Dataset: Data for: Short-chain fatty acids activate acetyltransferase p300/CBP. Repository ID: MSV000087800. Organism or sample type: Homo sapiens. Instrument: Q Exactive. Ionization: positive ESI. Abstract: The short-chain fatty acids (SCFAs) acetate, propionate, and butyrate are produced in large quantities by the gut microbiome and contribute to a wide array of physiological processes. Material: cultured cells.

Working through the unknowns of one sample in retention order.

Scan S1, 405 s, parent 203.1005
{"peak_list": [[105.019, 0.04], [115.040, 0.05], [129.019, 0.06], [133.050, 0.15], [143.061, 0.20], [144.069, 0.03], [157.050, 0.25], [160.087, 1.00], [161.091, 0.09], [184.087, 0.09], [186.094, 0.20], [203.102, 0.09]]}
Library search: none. No confident formula.

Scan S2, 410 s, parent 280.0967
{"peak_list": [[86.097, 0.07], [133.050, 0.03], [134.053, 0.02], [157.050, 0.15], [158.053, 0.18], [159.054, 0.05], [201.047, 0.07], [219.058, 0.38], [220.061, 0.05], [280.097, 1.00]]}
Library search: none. No confident formula.

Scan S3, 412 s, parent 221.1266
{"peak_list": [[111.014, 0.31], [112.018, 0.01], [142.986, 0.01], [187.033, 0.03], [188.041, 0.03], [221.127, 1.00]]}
Composition C10H18N2NaO2+; not identified further. This ion alone may not settle the call.

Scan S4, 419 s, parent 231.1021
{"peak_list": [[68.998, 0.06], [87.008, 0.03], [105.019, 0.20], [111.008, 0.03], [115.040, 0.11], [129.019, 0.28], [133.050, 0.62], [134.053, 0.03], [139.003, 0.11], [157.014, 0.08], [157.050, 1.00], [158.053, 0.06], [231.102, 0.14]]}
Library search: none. No confident formula.

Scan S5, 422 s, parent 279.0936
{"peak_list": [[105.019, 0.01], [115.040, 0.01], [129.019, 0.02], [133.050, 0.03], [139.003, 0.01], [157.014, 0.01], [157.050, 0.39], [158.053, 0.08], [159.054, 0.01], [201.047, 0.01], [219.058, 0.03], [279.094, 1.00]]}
Best ion formula, uncertain: C18H16OP+.

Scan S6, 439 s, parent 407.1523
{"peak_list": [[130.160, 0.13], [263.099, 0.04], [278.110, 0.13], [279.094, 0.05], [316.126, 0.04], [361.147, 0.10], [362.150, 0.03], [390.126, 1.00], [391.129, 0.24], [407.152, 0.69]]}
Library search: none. Formula candidates: C16H28ClN4O4S+ 0.13; C17H28KN4O3S+ 0.09. Mass differences fit NH3 to 390.126, CH2O2 to 361.147, C5H7NO3 to 278.110. Fragments with one fitting formula: 130.160 C8H20N+.

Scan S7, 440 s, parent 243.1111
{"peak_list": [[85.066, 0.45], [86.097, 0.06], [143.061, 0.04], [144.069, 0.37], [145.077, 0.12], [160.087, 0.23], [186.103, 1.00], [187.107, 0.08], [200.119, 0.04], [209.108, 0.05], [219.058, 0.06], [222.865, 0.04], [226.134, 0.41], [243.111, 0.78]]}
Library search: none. No confident formula. Fragments with one fitting formula: 145.077 C9H9N2+.

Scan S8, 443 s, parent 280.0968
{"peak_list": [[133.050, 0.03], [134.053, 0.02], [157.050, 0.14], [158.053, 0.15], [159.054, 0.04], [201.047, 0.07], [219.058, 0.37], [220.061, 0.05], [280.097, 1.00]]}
Best ion formula, uncertain: C18H16OP+. What was isolated is the M+1 isotope of that ion.

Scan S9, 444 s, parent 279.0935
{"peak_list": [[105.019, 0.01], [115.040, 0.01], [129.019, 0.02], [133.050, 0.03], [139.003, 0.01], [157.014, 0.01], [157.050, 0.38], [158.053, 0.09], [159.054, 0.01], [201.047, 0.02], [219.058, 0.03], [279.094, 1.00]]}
Best ion formula, uncertain: C18H16OP+.

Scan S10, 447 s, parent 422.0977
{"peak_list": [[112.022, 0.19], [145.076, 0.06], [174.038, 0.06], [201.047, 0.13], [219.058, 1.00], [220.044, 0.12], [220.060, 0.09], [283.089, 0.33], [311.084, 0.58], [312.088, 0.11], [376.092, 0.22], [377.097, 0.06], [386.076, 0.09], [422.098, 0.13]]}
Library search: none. No confident formula. Mass differences fit CH2O2 to 376.092. Fragments with one fitting formula: 145.076 C9H9N2+.

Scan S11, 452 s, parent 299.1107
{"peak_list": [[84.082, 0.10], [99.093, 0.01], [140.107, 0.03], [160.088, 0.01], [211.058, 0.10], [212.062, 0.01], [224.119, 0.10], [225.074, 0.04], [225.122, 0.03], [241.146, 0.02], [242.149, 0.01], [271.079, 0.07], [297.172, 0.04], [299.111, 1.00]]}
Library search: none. No confident formula. Mass differences fit C2H4 to 271.079. Fragments with one fitting formula: 160.088 C9H10N3+, 140.107 C8H14NO+, 99.093 C5H11N2+.

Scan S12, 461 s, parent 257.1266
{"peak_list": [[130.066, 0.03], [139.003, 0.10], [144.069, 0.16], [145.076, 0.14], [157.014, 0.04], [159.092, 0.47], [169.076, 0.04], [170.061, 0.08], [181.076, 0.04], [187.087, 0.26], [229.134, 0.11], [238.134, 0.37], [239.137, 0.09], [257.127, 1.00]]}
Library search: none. No confident formula. Fragments with one fitting formula: 159.092 C10H11N2+, 145.076 C9H9N2+, 130.066 C9H8N+. Often a marker: 159.092 (tryptophan immonium); isomers are possible.

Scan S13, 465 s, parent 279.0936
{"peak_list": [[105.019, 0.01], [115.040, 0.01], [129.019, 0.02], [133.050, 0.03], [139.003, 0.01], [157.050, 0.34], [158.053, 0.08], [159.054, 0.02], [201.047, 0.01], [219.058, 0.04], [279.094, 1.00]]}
Best ion formula, uncertain: C18H16OP+.

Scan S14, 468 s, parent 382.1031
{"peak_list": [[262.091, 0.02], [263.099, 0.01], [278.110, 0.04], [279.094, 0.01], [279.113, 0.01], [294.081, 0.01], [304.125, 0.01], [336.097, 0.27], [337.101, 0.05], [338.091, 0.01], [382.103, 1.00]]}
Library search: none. Formula candidates: C20H17FN3O2S+ 0.09. Mass differences fit CH2O2 to 336.097.

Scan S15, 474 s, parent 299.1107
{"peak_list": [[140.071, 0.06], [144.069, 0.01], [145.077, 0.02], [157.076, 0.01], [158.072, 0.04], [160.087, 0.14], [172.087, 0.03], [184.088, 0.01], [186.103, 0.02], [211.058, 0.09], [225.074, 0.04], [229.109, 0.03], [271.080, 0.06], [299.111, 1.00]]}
Assigned ions: 271.080 C10H16NaO7+, 211.058 C8H12NaO5+. [M+Na]+ of C12H20O7, probably Triethyl citrate, CCOC(=O)CC(O)(CC(=O)OCC)C(=O)OCC. Likely class: Carboxylic acids and derivatives.
Chance of each structure for C12H20O7 [M+Na]+: Triethyl citrate, CCOC(=O)CC(O)(CC(=O)OCC)C(=O)OCC: 71%; something else: 29%
